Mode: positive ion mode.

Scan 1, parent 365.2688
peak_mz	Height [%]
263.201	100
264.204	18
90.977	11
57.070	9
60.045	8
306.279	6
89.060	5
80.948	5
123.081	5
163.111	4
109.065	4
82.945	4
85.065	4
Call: Ion C22H37O4+, likely [M+H]+ of C22H36O4; structure open. RT = 387 s.
Assigned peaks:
57.070 C4H9+
85.065 C5H9O+
109.065 C7H9O+
123.081 C8H11O+
163.111 C11H15O+
263.201 C17H27O2+ (C5H10O2 lost)

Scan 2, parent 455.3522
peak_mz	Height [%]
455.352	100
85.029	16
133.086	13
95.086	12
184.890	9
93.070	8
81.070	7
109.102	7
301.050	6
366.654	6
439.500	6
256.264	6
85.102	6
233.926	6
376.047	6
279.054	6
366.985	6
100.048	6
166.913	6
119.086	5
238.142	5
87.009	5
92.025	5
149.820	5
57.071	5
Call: The ion is C30H47O3+. RT = 404 s

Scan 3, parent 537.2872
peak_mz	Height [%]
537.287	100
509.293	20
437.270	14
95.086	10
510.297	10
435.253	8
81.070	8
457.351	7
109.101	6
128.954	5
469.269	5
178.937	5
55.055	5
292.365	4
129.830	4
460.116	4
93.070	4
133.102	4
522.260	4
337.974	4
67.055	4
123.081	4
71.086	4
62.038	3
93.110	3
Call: Best ion formula, uncertain: C33H37N4O3+. A better scan would help confirm this. RT = 398 s.
Assigned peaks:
55.055 C4H7+
67.055 C5H7+
71.086 C5H11+
81.070 C6H9+
93.070 C7H9+
95.086 C7H11+
109.101 C8H13+
123.081 C8H11O+
133.102 C10H13+
435.253 C26H33N3O3+•
437.270 C29H33N4+ (C4H4O3 lost)
509.293 C32H37N4O2+ (CO lost)
537.287 C33H37N4O3+ (precursor)
Ranked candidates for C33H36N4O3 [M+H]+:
C=Cc1c(C)c2cc3nc(c(C)c4nc(cc5[nH]c(cc1[nH]2)c(C)c5CC)C(C)=C4)C(CCC(=O)OC=O)C3C, p=0.09
C=Cc1c2[nH]c(c1C)C=C1NC(=C3CC(=O)OC(=O)c4c3[nH]c(c4C)C=c3[nH]c(c(C)c3CC)=C2)C(CC)C1C, p=0.04
other, p=0.87

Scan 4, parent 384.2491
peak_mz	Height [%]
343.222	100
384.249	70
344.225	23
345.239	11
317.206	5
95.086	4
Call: Formula candidates: C19H34N3O5+ 0.09. RT = 386 s

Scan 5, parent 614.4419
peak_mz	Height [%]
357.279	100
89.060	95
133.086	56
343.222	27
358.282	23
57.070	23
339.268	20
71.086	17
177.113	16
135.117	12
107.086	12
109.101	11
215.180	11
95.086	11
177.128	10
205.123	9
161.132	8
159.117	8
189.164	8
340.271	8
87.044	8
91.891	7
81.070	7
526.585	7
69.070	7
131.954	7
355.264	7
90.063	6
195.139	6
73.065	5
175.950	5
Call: Fragments with one fitting formula: 161.132 C12H17+, 159.117 C12H15+, 135.117 C10H15+, 133.086 C6H13O3+, 109.101 C8H13+, 107.086 C8H11+, 95.086 C7H11+, 89.060 C4H9O2+, 87.044 C4H7O2+, 81.070 C6H9+, 73.065 C4H9O+, 71.086 C5H11+, 69.070 C5H9+, 57.070 C4H9+. RT = 383 s

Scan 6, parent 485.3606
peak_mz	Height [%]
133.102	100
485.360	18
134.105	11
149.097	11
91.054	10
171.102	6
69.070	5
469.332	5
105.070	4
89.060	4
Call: Ion C29H50NaO4+, likely [M+Na]+ of C29H50O4; structure open. Likely class: Prenol lipids. This ion alone may not settle the call. RT = 386 s.
Assigned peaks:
69.070 C5H9+
91.054 C7H7+
105.070 C8H9+
133.102 C10H13+
149.097 C10H13O+
171.102 C9H15O3+
485.360 C29H50NaO4+ (precursor)

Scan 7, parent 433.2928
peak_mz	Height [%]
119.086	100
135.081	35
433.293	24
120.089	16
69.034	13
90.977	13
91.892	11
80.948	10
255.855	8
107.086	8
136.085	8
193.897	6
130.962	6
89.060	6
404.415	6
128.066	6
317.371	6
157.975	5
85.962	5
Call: Fragments with one fitting formula: 135.081 C9H11O+, 119.086 C9H11+, 107.086 C8H11+, 89.060 C4H9O2+, 69.034 C4H5O+. RT = 391 s

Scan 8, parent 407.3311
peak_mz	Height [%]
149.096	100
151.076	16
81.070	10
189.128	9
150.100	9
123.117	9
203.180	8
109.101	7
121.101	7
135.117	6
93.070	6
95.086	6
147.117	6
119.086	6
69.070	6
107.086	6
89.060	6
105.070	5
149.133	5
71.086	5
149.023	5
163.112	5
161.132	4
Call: Best ion formula, uncertain: C29H43O+. This ion alone may not settle the call. RT = 386 s.
Assigned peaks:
69.070 C5H9+
71.086 C5H11+
81.070 C6H9+
93.070 C7H9+
95.086 C7H11+
105.070 C8H9+
107.086 C8H11+
109.101 C8H13+
119.086 C9H11+
121.101 C9H13+
123.117 C9H15+
135.117 C10H15+
147.117 C11H15+
149.096 C10H13O+
149.133 C11H17+
161.132 C12H17+
163.112 C11H15O+
189.128 C13H17O+
203.180 C15H23+

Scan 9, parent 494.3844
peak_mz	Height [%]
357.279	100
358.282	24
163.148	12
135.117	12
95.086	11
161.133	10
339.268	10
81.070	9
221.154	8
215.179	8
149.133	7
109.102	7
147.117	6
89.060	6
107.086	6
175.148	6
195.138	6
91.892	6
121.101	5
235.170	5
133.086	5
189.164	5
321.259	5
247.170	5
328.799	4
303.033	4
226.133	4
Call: Ion C29H52NO5+, likely [M+NH4]+ of C29H48O5; structure open. Some main peaks are unassigned, so the spectrum may be mixed. RT = 388 s

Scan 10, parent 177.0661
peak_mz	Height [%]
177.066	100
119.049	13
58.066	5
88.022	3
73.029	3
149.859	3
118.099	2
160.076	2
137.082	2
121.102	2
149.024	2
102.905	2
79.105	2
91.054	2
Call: Formula candidates: C9H9N2O2+ 0.61. Under C9H9N2O2+: main product ions: 119.049 C8H7O+, 91.054 C7H7+, 73.029 C3H5O2+. RT = 401 s

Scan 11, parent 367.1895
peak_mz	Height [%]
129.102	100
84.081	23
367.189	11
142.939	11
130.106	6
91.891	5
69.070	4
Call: Fragments with one fitting formula: 129.102 C6H13N2O+, 84.081 C5H10N+. Formula candidates: C15H31N2O6S+ 0.31. RT = 399 s

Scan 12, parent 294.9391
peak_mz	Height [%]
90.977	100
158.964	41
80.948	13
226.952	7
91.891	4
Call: Reads as inorganic or metal-containing ion. RT = 390 s

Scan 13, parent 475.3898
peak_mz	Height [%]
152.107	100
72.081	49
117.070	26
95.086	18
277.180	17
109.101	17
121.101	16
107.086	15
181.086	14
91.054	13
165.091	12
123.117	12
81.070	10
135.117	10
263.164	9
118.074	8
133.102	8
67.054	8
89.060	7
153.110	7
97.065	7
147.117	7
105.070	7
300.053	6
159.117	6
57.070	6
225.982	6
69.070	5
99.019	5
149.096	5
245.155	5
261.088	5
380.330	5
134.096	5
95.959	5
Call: Best ion formula, uncertain: C29H51N2O3+. RT = 396 s.
Assigned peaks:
57.070 C4H9+
67.054 C5H7+
69.070 C5H9+
72.081 C4H10N+
81.070 C6H9+
91.054 C7H7+
95.086 C7H11+
97.065 C6H9O+
99.019 C3H3N2O2+
105.070 C8H9+
107.086 C8H11+
109.101 C8H13+
117.070 C9H9+
121.101 C9H13+
123.117 C9H15+
133.102 C10H13+
134.096 C9H12N+
135.117 C10H15+
147.117 C11H15+
149.096 C10H13O+
152.107 C9H14NO+
159.117 C12H15+
165.091 C10H13O2+
181.086 C10H13O3+
263.164 C16H23O3+
277.180 C17H25O3+ (C12H26N2 lost)

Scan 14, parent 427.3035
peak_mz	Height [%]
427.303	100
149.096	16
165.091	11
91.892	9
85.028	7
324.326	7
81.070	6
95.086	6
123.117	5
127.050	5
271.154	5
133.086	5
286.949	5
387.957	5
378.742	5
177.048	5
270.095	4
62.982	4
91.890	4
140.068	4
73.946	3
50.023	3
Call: Fragments with one fitting formula: 149.096 C10H13O+, 133.086 C6H13O3+, 127.050 C5H7N2O2+, 123.117 C9H15+, 95.086 C7H11+, 85.028 C4H5O2+, 81.070 C6H9+. RT = 378 s

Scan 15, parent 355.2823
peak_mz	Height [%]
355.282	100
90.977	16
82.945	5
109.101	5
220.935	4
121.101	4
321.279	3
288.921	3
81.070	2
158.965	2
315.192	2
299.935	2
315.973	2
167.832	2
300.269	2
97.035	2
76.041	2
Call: The ion is C19H40NaO4+. This ion alone may not settle the call. RT = 382 s

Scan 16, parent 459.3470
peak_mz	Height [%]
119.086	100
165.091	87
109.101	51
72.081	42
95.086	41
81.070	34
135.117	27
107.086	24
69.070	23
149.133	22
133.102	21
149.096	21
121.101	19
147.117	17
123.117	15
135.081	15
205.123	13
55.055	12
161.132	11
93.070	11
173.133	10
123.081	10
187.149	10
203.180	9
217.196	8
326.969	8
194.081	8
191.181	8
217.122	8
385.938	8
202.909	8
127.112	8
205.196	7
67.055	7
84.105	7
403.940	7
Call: Ion C29H47O4+, likely [M+H]+ of C29H46O4; structure open. Likely class: Prenol lipids. RT = 402 s.
Assigned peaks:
55.055 C4H7+
67.055 C5H7+
69.070 C5H9+
81.070 C6H9+
93.070 C7H9+
95.086 C7H11+
107.086 C8H11+
109.101 C8H13+
119.086 C9H11+
121.101 C9H13+
123.081 C8H11O+
123.117 C9H15+
127.112 C8H15O+
133.102 C10H13+
135.081 C9H11O+
135.117 C10H15+
147.117 C11H15+
149.096 C10H13O+
149.133 C11H17+
161.132 C12H17+
165.091 C10H13O2+
173.133 C13H17+
187.149 C14H19+
191.181 C14H23+
203.180 C15H23+
205.123 C13H17O2+
205.196 C15H25+
217.122 C14H17O2+
217.196 C16H25+
Ranked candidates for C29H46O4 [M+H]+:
CC(=CCCC(C)CCCC(C)CCCC1(C)CCc2c(C)c(O)c(C)c(C)c2O1)C(=O)O (in silico), p=0.13
Cc1c(C)c2c(c(C=O)c1O)CCC(C)(C(=O)CCC(C)CCCC(C)CCCC(C)C)O2, p=0.04
other, p=0.83

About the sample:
Source: Homo sapiens
Instrument: Q Exactive
Study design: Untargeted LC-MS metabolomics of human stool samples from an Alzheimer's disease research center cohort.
Material: stool
Study: U19 Stanford ADRC Samples
MassIVE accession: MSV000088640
